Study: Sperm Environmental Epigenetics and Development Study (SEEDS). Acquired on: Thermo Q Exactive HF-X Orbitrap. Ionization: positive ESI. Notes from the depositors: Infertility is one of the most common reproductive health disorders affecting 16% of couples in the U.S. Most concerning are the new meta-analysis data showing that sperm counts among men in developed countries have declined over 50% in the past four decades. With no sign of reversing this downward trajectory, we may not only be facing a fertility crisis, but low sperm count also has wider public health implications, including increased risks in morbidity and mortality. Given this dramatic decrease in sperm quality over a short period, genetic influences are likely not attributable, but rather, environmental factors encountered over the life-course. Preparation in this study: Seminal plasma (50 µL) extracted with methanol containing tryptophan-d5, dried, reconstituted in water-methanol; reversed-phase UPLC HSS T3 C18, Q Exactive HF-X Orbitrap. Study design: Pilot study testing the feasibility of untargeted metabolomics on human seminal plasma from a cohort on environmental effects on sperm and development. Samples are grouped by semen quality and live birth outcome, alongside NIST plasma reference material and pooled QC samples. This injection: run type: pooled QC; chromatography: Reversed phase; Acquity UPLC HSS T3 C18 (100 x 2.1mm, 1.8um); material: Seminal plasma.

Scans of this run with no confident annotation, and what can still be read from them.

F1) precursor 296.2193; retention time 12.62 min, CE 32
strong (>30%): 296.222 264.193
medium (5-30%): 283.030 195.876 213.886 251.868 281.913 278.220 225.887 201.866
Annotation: Likely inorganic or metal-containing ion. A better scan would help confirm this. The spectrum may be mixed.

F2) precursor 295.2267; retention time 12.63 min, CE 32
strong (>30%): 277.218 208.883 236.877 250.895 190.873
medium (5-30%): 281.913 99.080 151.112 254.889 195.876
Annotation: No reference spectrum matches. No confident formula. By mass alone: 151.112 C10H15O+, 99.080 C6H11O+. The spectrum may be mixed.

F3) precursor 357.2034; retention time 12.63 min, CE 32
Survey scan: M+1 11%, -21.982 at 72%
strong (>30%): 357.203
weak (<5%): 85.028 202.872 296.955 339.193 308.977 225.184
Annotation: Best ion formula, uncertain: C20H30NaO4+. A better scan would help confirm this.

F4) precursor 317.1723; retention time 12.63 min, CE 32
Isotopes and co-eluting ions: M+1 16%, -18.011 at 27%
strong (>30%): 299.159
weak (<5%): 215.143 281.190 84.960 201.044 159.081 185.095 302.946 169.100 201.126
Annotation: Best ion formula, uncertain: C17H26NaO4+. A better scan would help confirm this.

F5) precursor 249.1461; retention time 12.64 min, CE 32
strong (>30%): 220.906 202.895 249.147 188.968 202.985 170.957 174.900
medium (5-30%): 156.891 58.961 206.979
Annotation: Likely inorganic or metal-containing ion. The spectrum may be mixed.

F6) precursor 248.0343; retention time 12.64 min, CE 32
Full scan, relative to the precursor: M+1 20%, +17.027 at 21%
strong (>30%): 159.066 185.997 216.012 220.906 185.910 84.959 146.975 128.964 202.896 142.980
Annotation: Likely inorganic or metal-containing ion.

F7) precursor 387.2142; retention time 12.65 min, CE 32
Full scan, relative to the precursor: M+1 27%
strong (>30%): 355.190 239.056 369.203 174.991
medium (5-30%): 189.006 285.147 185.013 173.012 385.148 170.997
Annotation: Best ion formula, uncertain: C21H32NaO5+. A better scan would help confirm this.

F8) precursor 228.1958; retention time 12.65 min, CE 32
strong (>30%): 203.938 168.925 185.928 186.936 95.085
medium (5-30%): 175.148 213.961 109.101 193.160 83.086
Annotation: Best ion formula, uncertain: C13H26NO2+. This spectrum alone may not be enough to confirm it. Some main peaks are unassigned, so the spectrum may be mixed. The spectrum may be mixed.

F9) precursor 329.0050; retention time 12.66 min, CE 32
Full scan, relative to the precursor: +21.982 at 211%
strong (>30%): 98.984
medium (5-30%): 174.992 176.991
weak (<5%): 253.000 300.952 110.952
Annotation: Best ion formula, uncertain: C9H19Cl3O4P+. The selected precursor is its M+2 isotope peak.

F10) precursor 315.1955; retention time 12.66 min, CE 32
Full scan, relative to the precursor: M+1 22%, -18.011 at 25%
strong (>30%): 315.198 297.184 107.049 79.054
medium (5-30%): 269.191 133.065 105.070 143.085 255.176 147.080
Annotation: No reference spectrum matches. No confident formula. Neutral losses: CH2O2 to 269.191. By mass alone: 107.049 C7H7O+, 105.070 C8H9+, 79.054 C6H7+.

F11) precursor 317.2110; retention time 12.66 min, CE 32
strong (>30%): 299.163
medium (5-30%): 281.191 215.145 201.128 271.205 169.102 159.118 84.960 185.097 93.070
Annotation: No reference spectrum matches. No confident formula. By mass alone: 169.102 C13H13+, 93.070 C7H9+. The spectrum may be mixed.

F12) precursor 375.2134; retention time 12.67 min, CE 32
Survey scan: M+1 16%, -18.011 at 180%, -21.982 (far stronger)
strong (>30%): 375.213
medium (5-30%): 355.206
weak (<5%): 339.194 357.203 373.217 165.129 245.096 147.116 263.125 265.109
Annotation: Best ion formula, uncertain: C20H32NaO5+. A better scan would help confirm this.

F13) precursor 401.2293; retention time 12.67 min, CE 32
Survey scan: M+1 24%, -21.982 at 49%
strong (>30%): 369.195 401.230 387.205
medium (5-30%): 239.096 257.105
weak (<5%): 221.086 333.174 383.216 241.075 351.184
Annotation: Best ion formula, uncertain: C22H34NaO5+. A better scan would help confirm this. Some main peaks are unassigned, so the spectrum may be mixed.

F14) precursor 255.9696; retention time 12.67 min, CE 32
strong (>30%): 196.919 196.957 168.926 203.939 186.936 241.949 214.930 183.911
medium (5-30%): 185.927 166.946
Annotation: Likely inorganic or metal-containing ion. The spectrum may be mixed.

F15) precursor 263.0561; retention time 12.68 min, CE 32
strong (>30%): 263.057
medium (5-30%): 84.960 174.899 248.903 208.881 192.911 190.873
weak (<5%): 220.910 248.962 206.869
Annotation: Likely inorganic or metal-containing ion.

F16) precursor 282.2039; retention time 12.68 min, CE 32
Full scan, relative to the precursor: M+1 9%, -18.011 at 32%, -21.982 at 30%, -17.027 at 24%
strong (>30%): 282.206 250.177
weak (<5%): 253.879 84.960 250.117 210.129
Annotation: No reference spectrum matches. Formula candidates: C14H29NNaO3+, score 0.08. Neutral losses: CH4O to 250.177.

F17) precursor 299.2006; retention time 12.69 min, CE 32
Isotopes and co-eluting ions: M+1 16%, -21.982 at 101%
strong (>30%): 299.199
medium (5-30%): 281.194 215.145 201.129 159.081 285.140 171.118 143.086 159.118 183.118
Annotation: The ion is C20H27O2+. A better scan would help confirm this.

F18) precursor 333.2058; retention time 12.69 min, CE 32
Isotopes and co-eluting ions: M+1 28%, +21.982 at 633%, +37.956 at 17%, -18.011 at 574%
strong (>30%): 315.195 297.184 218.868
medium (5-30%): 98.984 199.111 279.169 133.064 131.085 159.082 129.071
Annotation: The ion is C20H29O4+.

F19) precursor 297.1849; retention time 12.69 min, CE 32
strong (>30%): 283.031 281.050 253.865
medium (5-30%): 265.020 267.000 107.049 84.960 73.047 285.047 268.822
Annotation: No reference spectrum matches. No confident formula. By mass alone: 107.049 C7H7O+. The spectrum may be mixed.

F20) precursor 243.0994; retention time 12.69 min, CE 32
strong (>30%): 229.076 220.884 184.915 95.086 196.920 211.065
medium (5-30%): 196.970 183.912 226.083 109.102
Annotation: The ion is C13H16NaO3+. Another ion of the same compound would help confirm this. Some main peaks are unassigned, so the spectrum may be mixed. The spectrum may be mixed.

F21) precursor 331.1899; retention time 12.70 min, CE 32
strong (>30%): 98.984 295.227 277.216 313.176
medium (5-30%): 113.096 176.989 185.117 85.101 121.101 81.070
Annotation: The ion is C20H27O4+. A better scan would help confirm this. The spectrum may be mixed.

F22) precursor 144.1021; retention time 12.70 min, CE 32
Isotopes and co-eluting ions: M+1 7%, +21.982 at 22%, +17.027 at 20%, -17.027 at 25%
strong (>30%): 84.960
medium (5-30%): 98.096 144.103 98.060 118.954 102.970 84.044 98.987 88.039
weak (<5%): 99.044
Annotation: The ion is C7H14NO2+. Some main peaks are unassigned, so the spectrum may be mixed.

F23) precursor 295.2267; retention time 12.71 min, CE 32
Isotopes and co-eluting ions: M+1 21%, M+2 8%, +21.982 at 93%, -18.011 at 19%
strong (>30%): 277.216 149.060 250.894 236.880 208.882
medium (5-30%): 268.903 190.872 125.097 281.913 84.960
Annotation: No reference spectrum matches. No confident formula. Neutral losses: H2O to 277.216.

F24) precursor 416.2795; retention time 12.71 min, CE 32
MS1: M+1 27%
strong (>30%): 416.280 [C25H38NO4+ precursor]
medium (5-30%): 289.206 233.142 [C14H19NO2+•] 246.150 [C15H20NO2+ (C10H18O2 lost)] 244.207 [C17H26N+ (C8H12O4 lost)]
weak (<5%): 232.134 [C14H18NO2+ (C11H20O2 lost)] 370.279 219.127 189.151 [C13H19N+•] 201.151 [C14H19N+•]
Annotation: The ion is C25H38NO4+.

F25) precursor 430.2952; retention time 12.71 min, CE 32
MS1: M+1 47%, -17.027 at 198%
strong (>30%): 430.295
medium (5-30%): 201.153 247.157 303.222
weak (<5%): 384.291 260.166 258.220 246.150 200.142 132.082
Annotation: The ion is C26H40NO4+.

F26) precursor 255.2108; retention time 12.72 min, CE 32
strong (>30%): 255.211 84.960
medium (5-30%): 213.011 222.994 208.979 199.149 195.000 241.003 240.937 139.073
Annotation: The ion is C19H27+. Another ion of the same compound would help confirm this. The spectrum may be mixed.

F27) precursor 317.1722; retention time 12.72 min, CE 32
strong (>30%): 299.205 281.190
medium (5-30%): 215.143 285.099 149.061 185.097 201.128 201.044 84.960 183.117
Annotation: Best ion formula, uncertain: C17H26NaO4+. A better scan would help confirm this. The spectrum may be mixed.

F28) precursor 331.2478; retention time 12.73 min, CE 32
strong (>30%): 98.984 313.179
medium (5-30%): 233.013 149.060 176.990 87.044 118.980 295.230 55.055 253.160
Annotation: The ion is C18H35O5+. A better scan would help confirm this. Some main peaks are unassigned, so the spectrum may be mixed. The spectrum may be mixed.

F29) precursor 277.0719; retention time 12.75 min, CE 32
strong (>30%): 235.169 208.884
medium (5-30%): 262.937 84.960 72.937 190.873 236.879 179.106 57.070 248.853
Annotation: Likely inorganic or metal-containing ion. The spectrum may be mixed.

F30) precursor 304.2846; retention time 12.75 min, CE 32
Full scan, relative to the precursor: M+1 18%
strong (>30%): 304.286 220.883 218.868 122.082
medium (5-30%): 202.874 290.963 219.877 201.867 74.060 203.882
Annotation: The ion is C17H38NO3+. A better scan would help confirm this.
